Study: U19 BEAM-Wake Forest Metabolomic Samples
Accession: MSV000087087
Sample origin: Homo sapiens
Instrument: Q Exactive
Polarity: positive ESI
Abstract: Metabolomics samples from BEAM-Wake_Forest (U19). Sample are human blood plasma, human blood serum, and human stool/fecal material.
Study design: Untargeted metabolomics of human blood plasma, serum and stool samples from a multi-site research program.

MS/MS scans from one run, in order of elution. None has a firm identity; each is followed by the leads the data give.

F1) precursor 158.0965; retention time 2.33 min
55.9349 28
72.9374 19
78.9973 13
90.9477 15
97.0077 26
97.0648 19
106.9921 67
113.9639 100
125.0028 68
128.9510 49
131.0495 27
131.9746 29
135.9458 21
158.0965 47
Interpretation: Tentative composition C11H12N+. May be an in-source fragment. Some main peaks are unassigned, so the spectrum may be mixed.

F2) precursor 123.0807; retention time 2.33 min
55.0548 10 C4H7+ loss of C4H4O
56.9653 9
67.0546 45 C5H7+ loss of C3H4O
70.0129 17
79.0181 34 C5H3O+ loss of C3H8
79.0545 13 C6H7+ loss of C2H4O
81.0700 34 C6H9+ loss of C2H2O
88.0233 11
93.0700 13 C7H9+ loss of CH2O
95.0493 18 C6H7O+ loss of C2H4
95.0856 76 C7H11+ loss of CO
96.0444 12
96.0808 8
123.0807 100 precursor
Interpretation: Likely formula C8H10O ([M+H]+, ion C8H11O+). Confidence 0.85.

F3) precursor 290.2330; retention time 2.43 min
99.0441 96 C5H7O2+
101.0598 53 C5H9O2+
109.0649 57 C7H9O+
110.0603 94
111.0806 75 C7H11O+
123.0806 67 C8H11O+
125.0600 69 C7H9O2+
125.0965 57 C8H13O+
139.0395 68
209.1177 79
209.1540 100 C13H21O2+ loss of C2H11NO2
237.1122 56
237.1486 57
255.1230 62
Interpretation: Tentative composition C15H32NO4+. Confidence 0.73.
